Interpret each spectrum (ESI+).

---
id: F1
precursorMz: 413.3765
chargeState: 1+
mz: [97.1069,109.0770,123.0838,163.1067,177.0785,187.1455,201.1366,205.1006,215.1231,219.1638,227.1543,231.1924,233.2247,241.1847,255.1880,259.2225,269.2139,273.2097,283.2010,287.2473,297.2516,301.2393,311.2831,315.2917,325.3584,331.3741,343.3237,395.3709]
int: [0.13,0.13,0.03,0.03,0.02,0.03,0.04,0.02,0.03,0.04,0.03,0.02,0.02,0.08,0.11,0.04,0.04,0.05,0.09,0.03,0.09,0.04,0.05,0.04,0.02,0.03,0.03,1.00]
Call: Tentative composition C29H49O+. It comes off at 20.2 min.

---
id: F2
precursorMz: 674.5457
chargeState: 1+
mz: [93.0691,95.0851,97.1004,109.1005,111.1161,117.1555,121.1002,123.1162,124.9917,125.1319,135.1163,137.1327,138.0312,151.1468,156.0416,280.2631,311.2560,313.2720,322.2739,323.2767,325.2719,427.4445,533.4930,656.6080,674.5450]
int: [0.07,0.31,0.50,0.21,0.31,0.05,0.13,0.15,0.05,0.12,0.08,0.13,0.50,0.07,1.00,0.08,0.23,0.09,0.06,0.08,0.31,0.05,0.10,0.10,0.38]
annotation: ["C7H9+","C7H11+","C7H13+","C8H13+","C8H15+",null,"C9H13+","C9H15+",null,"C9H17+","C10H15+","C10H17+","C3H9NO3P+","C11H19+","C3H11NO4P+","C18H34NO+","C19H35O3+","C19H37O3+","C20H36NO2+",null,"C20H37O3+",null,"C35H65O3+",null,"C38H77NO6P+ (precursor)"]
Call: Likely formula C38H76NO6P ([M+H]+, ion C38H77NO6P+). It comes off at 20.3 min.

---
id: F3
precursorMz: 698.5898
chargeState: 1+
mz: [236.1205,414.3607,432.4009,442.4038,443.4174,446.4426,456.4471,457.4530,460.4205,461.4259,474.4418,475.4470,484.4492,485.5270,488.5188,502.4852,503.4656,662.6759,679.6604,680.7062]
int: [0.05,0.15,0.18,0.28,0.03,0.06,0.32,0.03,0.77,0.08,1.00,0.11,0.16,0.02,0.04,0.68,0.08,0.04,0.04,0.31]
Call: Ion formula C41H80NO7+; adduct and structure open. This scan alone may not settle the call. It comes off at 20.3 min.

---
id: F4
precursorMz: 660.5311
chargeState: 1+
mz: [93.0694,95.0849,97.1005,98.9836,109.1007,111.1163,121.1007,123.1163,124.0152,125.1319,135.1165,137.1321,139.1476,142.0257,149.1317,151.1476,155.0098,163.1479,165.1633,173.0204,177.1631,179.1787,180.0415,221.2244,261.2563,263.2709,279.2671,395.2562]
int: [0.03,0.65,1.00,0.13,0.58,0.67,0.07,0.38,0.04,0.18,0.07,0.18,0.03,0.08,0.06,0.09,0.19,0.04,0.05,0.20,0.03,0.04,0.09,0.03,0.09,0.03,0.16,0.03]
annotation: [null,"C7H11+","C7H13+","H4O4P+","C8H13+","C8H15+","C9H13+","C9H15+",null,"C9H17+","C10H15+","C10H17+",null,"C2H9NO4P+","C11H17+","C11H19+","C3H8O5P+",null,"C12H21+","C3H10O6P+",null,"C13H23+","C5H11NO4P+",null,"C19H33+",null,"C19H35O+",null]
Call: Tentative composition C37H75NO6P+. Likely class: Glycerophospholipids. It comes off at 20.4 min.

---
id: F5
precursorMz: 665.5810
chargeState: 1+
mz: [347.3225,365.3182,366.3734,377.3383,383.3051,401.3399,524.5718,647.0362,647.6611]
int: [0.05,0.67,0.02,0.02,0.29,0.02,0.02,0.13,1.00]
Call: Ion formula C40H77N2O5+; adduct and structure open. This scan alone may not settle the call. Much of the strong signal is not assigned to this ion. It comes off at 20.4 min.

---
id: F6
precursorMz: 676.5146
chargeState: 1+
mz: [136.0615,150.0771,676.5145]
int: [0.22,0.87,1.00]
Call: Reads as inorganic or metal-containing ion. This scan alone may not settle the call. It comes off at 20.5 min.

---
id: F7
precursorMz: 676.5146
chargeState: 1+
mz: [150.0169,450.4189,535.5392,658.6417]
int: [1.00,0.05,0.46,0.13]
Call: Reads as inorganic or metal-containing ion. This scan alone may not settle the call. It comes off at 20.5 min.

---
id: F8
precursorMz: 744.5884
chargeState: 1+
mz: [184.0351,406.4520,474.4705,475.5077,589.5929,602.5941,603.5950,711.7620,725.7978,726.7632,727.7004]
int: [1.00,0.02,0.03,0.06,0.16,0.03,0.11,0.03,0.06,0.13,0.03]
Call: Tentative composition C42H83NO7P+. This scan alone may not settle the call. It comes off at 20.5 min.

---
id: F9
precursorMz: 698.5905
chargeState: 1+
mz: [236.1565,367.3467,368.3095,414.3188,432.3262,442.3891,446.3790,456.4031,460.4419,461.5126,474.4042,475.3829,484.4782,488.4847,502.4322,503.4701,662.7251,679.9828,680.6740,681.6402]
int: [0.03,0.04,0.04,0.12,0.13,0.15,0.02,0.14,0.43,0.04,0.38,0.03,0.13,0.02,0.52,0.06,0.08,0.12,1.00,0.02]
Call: Ion formula C41H80NO7+; adduct and structure open. This scan alone may not settle the call. Much of the strong signal is not assigned to this ion. It comes off at 20.5 min.

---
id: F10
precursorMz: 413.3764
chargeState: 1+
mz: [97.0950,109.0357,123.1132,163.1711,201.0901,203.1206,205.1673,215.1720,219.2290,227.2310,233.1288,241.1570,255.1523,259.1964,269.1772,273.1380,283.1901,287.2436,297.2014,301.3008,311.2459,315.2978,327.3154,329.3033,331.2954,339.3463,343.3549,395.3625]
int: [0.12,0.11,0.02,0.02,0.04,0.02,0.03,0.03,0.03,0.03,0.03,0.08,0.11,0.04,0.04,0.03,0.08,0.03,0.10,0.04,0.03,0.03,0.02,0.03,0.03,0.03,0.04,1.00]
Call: Tentative composition C29H49O+. It comes off at 20.5 min.

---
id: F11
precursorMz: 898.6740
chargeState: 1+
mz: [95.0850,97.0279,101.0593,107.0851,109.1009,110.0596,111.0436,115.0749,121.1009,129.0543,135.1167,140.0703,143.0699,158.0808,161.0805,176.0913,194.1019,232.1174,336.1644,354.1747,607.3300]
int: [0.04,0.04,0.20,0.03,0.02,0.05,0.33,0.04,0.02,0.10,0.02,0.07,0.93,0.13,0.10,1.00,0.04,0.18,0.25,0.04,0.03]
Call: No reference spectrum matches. No confident formula. Low-mass fragments fit 158.0808 C7H12NO3+, 143.0699 C7H11O3+, 140.0703 C7H10NO2+, 129.0543 C6H9O3+, 111.0436 C6H7O2+. It comes off at 20.5 min.

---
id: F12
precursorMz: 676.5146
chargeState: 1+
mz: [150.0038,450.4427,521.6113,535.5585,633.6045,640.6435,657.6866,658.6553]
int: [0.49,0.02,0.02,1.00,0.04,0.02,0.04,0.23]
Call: Reads as inorganic or metal-containing ion. This scan alone may not settle the call. It comes off at 20.6 min.

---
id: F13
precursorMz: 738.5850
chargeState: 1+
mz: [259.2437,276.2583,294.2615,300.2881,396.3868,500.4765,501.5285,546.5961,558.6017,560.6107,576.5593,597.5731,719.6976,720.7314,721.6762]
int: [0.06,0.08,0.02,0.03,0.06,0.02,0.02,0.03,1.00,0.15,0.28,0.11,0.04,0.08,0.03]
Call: Ion formula C43H80NO8+; adduct and structure open. This scan alone may not settle the call. It comes off at 20.6 min.

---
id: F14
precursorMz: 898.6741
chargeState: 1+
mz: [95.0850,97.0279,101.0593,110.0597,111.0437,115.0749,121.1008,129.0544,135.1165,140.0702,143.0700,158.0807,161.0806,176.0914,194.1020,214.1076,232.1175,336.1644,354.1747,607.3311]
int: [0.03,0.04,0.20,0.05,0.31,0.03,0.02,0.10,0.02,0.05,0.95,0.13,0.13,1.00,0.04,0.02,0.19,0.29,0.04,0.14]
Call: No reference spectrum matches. No confident formula. Low-mass fragments fit 158.0807 C7H12NO3+, 143.0700 C7H11O3+, 140.0702 C7H10NO2+, 129.0544 C6H9O3+, 111.0437 C6H7O2+, 101.0593 C5H9O2+. It comes off at 20.7 min.

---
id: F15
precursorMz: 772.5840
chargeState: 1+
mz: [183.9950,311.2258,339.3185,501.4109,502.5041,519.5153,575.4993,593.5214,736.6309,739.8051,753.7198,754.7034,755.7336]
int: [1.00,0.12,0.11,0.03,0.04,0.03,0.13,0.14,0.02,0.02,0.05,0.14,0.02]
annotation: [null,null,null,null,null,null,"C37H67O4+",null,null,null,null,null,null]
Call: Tentative composition C43H83NO8P+. This scan alone may not settle the call. It comes off at 20.7 min.

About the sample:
Source given for the study: soil microbial community
Instrument: LTQ Orbitrap Velos Pro
This injection: material: arid grassland soil; method: LC-MS/MS positive mode, reversed-phase lipidomics; time: 10 min after wet-up; treatment: rewetting with water to 19% gravimetric water
Study: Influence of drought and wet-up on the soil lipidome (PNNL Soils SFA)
